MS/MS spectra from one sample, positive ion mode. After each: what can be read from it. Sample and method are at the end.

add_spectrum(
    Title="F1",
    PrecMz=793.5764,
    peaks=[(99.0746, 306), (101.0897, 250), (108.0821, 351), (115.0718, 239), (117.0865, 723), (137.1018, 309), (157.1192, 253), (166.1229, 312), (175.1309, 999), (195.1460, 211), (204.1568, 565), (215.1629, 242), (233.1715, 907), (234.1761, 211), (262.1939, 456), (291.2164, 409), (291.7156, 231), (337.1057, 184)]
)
Ion formula probably C44H83NaO8P+. Another ion of the same compound would help confirm this. Observed at 6.3 min.

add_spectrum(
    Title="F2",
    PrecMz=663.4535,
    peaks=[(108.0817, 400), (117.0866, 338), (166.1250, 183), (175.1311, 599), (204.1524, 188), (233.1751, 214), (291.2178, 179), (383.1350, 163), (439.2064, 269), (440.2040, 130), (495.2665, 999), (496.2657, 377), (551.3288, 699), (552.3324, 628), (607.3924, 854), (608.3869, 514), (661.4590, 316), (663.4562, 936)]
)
[M+H]+ of C42H63O4P; best candidate, uncertain: Tris(2,4-di-tert-butylphenyl)phosphate, CC(C)(C)c1ccc(OP(=O)(Oc2ccc(C(C)(C)C)cc2C(C)(C)C)Oc2ccc(C(C)(C)C)cc2C(C)(C)C)c(C(C)(C)C)c1. Observed at 6.3 min.

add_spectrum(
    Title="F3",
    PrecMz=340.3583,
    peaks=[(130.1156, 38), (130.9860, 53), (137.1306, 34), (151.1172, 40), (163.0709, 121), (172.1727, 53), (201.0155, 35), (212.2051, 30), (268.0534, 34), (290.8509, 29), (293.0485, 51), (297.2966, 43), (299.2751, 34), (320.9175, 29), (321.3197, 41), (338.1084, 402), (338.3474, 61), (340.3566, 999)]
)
Ion formula probably C22H46NO+. A better scan would help confirm this. Observed at 6.3 min.

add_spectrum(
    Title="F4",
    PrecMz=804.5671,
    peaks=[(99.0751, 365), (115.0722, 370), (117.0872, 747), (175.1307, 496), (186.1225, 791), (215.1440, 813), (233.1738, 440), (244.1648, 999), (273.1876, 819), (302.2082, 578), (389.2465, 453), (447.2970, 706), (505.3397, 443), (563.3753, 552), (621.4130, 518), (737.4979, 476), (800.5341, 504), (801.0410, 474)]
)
Ion formula probably C45H79N3O7P+. Another ion of the same compound would help confirm this. Confidence 0.60. Observed at 6.3 min.
Peak assignments: m/z 186.1225 C8H16N3O2+; m/z 215.1440 C15H19O+; m/z 233.1738 C12H25O4+; m/z 244.1648 C11H22N3O3+; m/z 563.3753 C28H56N2O7P+; m/z 737.4979 C44H70N2O5P+ (loss of CH9NO2)

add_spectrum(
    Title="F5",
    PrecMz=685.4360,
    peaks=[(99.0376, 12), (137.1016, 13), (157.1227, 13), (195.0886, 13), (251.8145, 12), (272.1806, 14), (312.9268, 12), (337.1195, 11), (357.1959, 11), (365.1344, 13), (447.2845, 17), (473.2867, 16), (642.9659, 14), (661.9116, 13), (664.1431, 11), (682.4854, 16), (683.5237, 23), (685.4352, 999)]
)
Composition C42H63NaO4P+; not identified further. Another ion of the same compound would help confirm this. Observed at 6.3 min.

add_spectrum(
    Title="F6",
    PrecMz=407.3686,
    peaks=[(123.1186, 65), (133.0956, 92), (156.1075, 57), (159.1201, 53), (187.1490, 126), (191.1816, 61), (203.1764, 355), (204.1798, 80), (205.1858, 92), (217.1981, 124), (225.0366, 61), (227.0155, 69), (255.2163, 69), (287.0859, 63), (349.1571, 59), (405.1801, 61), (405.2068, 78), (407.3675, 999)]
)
Composition C30H47+; not identified further. A better scan would help confirm this. Observed at 6.4 min.

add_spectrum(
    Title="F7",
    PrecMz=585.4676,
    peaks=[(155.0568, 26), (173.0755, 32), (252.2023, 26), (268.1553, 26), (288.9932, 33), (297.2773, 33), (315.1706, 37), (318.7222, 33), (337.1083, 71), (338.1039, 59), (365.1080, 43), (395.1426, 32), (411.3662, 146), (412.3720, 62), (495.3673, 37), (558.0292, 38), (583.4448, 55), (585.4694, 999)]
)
Ion formula probably C32H66NaO7+. Another ion of the same compound would help confirm this. Observed at 6.4 min.

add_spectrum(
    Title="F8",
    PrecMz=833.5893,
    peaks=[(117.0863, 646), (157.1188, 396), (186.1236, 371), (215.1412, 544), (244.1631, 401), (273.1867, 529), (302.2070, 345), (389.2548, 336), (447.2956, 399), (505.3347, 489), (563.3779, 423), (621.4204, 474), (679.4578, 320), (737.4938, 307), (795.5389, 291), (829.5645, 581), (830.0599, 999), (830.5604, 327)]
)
Ion formula probably C48H83NO8P+. The selected precursor is its M+1 isotope peak. Observed at 6.5 min.

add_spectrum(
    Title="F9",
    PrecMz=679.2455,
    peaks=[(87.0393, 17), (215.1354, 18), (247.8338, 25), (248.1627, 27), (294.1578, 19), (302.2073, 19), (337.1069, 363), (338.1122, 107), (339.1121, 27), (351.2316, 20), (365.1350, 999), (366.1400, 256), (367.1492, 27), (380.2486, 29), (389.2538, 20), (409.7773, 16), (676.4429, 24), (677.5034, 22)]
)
Not annotated. Observed at 6.5 min.

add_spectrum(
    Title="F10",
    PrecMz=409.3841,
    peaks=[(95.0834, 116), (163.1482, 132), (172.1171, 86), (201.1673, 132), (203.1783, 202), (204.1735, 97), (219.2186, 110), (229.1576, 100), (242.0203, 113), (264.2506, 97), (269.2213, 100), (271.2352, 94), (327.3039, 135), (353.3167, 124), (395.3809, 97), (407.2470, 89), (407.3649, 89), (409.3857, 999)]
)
Ion formula probably C30H49+. A better scan would help confirm this. Observed at 6.5 min.

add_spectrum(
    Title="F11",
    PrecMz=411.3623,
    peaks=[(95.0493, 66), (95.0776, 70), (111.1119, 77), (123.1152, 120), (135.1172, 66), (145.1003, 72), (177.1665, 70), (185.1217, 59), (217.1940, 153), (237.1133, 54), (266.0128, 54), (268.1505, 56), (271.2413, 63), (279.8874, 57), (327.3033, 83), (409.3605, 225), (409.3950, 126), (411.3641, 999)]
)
Ion formula probably C29H47O+. A better scan would help confirm this. Observed at 6.5 min.

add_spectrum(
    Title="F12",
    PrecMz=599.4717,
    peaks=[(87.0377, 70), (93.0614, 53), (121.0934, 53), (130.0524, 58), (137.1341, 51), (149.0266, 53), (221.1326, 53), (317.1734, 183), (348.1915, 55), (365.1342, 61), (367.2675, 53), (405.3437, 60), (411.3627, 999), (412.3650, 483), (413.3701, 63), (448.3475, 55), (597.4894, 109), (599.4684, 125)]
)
Ion formula probably C38H63O5+. A better scan would help confirm this. Confidence 0.72. Observed at 6.6 min.
Possible structures for C38H62O5 [M+H]+ (probability): 10% CCC(CCC(C)C1CCC2C3C(=O)C=C4CC(OC(=O)CCCCCCCC(=O)O)CCC4(C)C3CCC12C)C(C)C (in silico); 90% none of these
Peak assignments: m/z 221.1326 C17H17+; m/z 317.1734 C19H25O4+; m/z 411.3627 C29H47O+ (loss of C9H16O4); m/z 599.4684 precursor

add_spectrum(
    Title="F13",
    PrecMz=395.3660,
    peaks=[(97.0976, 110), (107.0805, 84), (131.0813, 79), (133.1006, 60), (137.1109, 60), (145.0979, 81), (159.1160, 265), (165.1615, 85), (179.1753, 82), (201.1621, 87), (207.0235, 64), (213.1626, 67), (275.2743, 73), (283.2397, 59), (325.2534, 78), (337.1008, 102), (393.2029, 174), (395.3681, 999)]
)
Ion formula probably C29H47+. A better scan would help confirm this. Observed at 6.6 min.

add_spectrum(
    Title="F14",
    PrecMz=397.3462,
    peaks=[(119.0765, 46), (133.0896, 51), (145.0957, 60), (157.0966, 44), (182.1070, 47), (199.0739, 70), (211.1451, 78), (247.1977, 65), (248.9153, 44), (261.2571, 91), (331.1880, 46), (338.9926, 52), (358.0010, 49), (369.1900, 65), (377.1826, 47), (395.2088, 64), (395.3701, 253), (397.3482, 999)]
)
Ion formula probably C28H45O+. A better scan would help confirm this. Observed at 6.7 min.

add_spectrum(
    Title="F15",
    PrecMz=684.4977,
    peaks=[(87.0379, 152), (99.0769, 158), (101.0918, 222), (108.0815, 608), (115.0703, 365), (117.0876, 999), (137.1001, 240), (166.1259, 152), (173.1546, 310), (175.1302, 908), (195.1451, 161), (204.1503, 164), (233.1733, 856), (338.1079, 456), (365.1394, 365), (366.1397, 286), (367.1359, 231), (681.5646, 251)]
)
Low-mass fragments fit 173.1546 C10H21O2+, 108.0815 C7H10N+. Observed at 6.7 min.

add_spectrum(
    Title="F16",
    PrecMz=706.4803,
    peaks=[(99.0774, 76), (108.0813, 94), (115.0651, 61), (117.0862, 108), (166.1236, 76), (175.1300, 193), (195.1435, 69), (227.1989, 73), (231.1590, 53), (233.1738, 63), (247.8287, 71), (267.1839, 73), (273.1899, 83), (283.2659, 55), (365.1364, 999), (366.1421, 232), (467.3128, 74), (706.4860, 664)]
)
Low-mass fragments fit 166.1236 C10H16NO+, 108.0813 C7H10N+. Observed at 6.8 min.

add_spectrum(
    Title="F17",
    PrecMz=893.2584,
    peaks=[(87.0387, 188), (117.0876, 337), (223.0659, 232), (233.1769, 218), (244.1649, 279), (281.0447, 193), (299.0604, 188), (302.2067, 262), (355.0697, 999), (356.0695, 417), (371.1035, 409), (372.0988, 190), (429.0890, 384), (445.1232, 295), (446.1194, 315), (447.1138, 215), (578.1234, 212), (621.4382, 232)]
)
Reads as siloxane background ion. A better scan would help confirm this. Confidence 0.93. Observed at 6.8 min.

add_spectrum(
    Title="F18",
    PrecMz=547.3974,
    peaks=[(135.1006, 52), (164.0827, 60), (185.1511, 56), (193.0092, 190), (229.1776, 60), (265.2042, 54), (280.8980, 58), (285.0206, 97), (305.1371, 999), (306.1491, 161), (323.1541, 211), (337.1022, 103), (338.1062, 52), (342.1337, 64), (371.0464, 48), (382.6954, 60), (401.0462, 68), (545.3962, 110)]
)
Likely formula C33H54O6 ([M+H]+, ion C33H55O6+). Class: Benzene and substituted derivatives. Confidence 0.82. Observed at 7.2 min.
Possible structures for C33H54O6 [M+H]+ (probability): 30% Tris(2-ethylhexyl)trimellitate, CCCCC(CC)COC(=O)c1ccc(C(=O)OCC(CC)CCCC)c(C(=O)OCC(CC)CCCC)c1; 20% trioctyl benzene-1,2,4-tricarboxylate, CCCCCCCCOC(=O)c1ccc(C(=O)OCCCCCCCC)c(C(=O)OCCCCCCCC)c1; 3% CCCCCC(C)COC(=O)c1ccc(C(=O)OCCC(C)CCCC)c(C(=O)OCCCCC(C)CC)c1; 47% none of these
Peak assignments: m/z 135.1006 C6H15O3+; m/z 185.1511 C11H21O2+; m/z 229.1776 C13H25O3+; m/z 305.1371 C17H21O5+

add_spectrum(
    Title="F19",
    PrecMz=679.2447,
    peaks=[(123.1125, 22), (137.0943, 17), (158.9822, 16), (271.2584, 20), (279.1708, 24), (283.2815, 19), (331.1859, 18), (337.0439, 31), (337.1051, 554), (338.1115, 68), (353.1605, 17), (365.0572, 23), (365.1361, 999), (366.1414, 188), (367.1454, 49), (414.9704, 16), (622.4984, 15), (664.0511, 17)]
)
Not annotated. Observed at 7.2 min.

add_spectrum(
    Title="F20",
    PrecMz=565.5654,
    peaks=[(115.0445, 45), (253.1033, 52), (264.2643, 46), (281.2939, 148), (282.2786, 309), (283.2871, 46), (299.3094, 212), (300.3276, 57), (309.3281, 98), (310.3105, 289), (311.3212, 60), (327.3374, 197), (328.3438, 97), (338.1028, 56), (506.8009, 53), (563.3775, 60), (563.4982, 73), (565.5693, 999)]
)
Ion formula probably C36H73N2O2+. Observed at 7.3 min.

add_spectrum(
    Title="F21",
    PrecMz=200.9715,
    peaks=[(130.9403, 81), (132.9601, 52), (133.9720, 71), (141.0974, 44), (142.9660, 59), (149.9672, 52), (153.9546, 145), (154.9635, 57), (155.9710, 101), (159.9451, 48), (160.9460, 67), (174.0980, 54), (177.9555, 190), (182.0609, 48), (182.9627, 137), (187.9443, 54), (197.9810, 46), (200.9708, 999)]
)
Reads as inorganic or metal-containing ion. A better scan would help confirm this. Confidence 0.78. Observed at 7.4 min.

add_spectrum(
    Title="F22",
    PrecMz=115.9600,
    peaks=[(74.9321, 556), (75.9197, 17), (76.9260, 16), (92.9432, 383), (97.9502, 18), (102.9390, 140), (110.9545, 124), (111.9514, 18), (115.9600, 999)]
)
Reads as inorganic or metal-containing ion. Confidence 0.80. Observed at 7.4 min.

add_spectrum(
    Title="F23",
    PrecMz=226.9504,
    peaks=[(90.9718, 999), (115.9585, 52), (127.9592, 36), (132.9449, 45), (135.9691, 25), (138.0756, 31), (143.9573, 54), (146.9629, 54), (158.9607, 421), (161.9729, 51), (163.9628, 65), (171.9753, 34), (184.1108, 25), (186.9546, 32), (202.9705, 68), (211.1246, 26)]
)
Reads as inorganic or metal-containing ion. Confidence 0.80. Observed at 7.5 min.

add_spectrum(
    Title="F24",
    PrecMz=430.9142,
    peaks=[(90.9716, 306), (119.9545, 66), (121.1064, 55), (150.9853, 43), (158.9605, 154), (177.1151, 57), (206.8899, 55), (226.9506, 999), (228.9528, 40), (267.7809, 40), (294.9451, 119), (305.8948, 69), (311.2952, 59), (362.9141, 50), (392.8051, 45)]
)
Reads as inorganic or metal-containing ion. Confidence 0.80. Observed at 7.5 min.

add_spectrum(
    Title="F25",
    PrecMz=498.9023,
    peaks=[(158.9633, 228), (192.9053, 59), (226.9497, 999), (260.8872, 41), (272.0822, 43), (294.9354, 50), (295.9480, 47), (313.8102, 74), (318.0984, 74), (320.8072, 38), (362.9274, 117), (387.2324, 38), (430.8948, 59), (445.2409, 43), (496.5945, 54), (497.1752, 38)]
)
Reads as inorganic or metal-containing ion. Confidence 0.80. Observed at 7.5 min.

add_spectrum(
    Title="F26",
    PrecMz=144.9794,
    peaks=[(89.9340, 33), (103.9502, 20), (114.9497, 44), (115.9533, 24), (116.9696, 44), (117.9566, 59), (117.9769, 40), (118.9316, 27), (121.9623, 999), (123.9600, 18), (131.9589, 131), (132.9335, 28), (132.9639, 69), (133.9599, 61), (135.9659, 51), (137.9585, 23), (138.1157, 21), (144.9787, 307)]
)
Reads as inorganic or metal-containing ion. A better scan would help confirm this. Confidence 0.78. Observed at 7.5 min.

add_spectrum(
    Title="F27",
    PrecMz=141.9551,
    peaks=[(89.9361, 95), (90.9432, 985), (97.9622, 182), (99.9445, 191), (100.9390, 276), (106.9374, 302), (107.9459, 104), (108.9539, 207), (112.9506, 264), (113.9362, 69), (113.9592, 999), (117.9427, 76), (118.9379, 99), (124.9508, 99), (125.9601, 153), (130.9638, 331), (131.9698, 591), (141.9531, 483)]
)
Reads as inorganic or metal-containing ion. Confidence 0.80. Observed at 7.6 min.

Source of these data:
Species: Homo sapiens
MS platform: maXis
Study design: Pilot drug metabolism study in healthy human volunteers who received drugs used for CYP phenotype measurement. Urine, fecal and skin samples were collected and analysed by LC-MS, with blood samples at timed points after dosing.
Sample: material: skin; clinical group: healthy
Dataset: DrugMetabolism
Keywords: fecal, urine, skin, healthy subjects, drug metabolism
